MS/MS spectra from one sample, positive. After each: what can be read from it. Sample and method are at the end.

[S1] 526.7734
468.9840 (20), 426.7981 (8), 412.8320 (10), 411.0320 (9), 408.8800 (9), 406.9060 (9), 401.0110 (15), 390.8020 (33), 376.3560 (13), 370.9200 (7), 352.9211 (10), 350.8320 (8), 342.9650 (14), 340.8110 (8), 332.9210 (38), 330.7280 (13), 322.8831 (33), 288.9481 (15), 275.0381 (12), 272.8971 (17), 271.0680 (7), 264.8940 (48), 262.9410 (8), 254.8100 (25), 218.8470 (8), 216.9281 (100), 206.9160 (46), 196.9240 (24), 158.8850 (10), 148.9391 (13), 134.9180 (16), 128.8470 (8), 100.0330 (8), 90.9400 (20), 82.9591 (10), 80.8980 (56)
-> Likely inorganic or metal-containing ion. Confidence 0.65. Eluted at 7.9 min.

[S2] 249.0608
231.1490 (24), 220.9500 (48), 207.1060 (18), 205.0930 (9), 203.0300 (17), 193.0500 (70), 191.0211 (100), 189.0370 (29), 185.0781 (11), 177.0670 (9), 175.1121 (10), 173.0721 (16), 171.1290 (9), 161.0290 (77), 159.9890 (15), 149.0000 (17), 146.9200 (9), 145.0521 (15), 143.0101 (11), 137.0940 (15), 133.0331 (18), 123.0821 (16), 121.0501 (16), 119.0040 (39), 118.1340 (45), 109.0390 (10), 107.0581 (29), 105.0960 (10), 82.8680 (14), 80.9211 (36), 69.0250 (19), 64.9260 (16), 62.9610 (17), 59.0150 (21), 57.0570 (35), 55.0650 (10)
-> No confident match or formula. Eluted at 7.8 min.

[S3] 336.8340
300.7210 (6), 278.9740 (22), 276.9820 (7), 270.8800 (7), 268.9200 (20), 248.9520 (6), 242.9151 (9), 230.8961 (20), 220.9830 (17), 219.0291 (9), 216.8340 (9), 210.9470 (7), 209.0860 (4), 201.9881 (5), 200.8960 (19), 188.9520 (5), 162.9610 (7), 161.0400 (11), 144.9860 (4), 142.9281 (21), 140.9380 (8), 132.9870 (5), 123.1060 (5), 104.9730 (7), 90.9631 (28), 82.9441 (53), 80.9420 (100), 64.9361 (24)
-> Likely inorganic or metal-containing ion. Confidence 0.65. Eluted at 7.9 min.

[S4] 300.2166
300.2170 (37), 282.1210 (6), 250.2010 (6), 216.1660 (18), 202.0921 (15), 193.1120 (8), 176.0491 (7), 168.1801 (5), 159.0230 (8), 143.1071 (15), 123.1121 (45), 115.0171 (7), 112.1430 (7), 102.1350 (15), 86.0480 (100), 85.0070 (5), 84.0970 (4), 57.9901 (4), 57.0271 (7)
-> Ion formula probably C16H30NO4+. This scan alone may not settle the call. Some main peaks are unassigned, so the spectrum may be mixed. Eluted at 7.9 min.

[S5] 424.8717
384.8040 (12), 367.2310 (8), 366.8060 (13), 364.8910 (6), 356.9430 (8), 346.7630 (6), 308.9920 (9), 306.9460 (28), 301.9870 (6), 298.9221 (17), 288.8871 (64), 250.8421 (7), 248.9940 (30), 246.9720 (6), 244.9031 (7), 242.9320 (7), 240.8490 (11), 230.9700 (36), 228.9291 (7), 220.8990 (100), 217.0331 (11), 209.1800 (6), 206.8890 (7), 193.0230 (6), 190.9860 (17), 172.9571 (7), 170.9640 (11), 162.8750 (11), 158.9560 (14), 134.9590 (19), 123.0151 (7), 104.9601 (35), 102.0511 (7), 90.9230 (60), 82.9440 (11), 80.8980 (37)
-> Likely inorganic or metal-containing ion. Confidence 0.65. Eluted at 7.8 min.

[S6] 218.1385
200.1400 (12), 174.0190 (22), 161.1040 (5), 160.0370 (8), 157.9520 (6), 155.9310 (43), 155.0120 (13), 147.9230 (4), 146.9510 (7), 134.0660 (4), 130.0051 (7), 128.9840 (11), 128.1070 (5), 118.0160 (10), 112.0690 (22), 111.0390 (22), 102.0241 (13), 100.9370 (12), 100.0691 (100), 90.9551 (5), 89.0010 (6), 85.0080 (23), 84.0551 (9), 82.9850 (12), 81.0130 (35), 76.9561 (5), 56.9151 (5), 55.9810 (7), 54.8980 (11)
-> Ion formula probably C10H20NO4+. Some main peaks are unassigned, so the spectrum may be mixed. Eluted at 7.8 min.

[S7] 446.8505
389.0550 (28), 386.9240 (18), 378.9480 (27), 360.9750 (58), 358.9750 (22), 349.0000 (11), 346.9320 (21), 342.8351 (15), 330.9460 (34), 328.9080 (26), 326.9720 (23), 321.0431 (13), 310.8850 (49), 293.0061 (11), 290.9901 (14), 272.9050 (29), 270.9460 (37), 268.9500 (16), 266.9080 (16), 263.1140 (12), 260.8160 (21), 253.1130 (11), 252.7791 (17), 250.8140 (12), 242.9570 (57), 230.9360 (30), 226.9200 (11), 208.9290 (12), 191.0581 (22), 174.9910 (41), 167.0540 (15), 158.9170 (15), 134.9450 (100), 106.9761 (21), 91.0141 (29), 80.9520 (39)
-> Likely inorganic or metal-containing ion. Confidence 0.65. Eluted at 7.8 min.

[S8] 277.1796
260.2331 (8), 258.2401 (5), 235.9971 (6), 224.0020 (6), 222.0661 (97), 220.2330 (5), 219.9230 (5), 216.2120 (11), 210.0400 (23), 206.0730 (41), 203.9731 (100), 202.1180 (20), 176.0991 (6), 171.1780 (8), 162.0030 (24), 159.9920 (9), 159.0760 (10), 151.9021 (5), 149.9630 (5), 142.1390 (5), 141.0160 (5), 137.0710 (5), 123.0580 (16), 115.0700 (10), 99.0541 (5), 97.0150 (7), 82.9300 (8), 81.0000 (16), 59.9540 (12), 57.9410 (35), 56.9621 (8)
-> Not annotated. Eluted at 7.8 min.

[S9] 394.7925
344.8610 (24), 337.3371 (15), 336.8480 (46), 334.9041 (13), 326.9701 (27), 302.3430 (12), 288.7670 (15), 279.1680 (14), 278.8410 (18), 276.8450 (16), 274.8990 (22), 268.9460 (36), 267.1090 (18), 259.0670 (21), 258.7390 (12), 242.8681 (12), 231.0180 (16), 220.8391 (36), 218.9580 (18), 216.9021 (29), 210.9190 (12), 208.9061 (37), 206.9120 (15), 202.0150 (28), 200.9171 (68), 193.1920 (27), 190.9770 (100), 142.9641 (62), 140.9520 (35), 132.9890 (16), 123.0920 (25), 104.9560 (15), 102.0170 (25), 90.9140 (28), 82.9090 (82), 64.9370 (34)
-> Likely inorganic or metal-containing ion. Confidence 0.65. Eluted at 7.9 min.

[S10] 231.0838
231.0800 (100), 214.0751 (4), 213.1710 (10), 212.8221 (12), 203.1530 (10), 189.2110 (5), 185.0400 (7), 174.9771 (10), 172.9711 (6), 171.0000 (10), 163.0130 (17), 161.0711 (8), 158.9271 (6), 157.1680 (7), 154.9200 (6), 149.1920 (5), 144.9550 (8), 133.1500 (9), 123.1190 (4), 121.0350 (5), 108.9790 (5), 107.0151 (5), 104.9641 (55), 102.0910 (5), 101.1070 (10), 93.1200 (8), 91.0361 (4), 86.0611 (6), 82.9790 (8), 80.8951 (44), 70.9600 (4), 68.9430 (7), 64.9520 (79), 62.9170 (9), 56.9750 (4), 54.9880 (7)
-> No confident match or formula. Eluted at 7.8 min.

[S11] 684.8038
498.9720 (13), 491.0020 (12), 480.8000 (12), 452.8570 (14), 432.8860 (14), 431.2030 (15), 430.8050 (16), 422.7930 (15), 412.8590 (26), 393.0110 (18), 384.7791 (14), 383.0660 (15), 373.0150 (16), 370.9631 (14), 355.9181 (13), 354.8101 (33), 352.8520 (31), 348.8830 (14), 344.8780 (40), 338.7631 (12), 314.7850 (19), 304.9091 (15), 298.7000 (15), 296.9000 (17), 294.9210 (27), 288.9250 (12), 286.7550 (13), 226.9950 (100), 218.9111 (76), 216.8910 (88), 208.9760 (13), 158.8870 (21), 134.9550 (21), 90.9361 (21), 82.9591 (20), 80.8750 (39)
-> Likely inorganic or metal-containing ion. Confidence 0.65. Eluted at 7.9 min.

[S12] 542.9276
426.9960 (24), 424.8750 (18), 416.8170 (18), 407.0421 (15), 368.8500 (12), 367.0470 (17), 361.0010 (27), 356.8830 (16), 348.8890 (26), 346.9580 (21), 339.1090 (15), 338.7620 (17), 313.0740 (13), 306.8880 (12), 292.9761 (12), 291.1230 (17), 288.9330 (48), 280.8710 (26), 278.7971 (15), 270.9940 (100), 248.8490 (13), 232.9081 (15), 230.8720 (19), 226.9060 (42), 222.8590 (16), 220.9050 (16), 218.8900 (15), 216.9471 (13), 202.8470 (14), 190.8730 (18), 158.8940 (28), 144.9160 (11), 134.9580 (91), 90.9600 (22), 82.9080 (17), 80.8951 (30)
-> Likely inorganic or metal-containing ion. Confidence 0.65. Eluted at 7.8 min.

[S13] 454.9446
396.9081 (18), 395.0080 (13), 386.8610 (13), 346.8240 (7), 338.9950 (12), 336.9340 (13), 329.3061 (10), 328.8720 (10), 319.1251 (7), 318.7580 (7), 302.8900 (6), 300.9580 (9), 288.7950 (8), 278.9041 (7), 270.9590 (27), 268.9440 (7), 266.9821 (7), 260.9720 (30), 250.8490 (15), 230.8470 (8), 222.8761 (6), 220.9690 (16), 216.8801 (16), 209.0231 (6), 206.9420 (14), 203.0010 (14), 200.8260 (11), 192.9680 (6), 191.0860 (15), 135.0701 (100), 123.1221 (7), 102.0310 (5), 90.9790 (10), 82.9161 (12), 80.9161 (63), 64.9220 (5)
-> Likely inorganic or metal-containing ion. Confidence 0.65. Eluted at 7.9 min.

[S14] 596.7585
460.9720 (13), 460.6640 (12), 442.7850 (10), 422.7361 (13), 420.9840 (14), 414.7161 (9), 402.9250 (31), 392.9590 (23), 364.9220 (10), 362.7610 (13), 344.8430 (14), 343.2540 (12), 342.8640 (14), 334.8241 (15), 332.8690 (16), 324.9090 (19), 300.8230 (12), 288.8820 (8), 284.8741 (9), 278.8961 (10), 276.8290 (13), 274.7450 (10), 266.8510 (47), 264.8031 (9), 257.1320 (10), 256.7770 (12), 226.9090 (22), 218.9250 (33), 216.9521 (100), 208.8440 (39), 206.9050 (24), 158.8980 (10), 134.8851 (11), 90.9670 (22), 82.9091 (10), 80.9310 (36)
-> Likely inorganic or metal-containing ion. Confidence 0.65. Eluted at 7.8 min.

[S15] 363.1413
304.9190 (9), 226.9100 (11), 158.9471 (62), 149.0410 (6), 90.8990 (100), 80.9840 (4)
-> Ion formula probably C17H24NaO7+. Another ion of the same compound would help confirm this. Some main peaks are unassigned, so the spectrum may be mixed. Eluted at 7.9 min.

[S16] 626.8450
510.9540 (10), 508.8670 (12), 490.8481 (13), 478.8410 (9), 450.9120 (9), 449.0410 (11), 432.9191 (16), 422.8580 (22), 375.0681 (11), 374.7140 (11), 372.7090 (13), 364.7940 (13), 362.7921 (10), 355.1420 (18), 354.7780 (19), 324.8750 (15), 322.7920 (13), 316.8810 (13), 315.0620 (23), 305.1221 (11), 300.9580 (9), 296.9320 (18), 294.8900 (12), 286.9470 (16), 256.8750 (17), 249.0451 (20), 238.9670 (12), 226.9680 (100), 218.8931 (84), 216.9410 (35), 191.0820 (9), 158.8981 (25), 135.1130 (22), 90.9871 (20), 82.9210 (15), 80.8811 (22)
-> Likely inorganic or metal-containing ion. Confidence 0.65. Eluted at 7.8 min.

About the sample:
Organism or sample type: Homo sapiens
Mass spectrometer: Orbitrap Eclipse
Study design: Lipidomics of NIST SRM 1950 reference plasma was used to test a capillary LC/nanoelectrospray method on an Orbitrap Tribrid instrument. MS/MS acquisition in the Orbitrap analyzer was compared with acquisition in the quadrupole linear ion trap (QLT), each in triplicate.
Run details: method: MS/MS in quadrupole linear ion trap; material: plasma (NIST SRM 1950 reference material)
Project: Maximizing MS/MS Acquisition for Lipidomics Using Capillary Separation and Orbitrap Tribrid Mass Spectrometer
Keywords: lipidomics, nanoLC, tribrid instrument
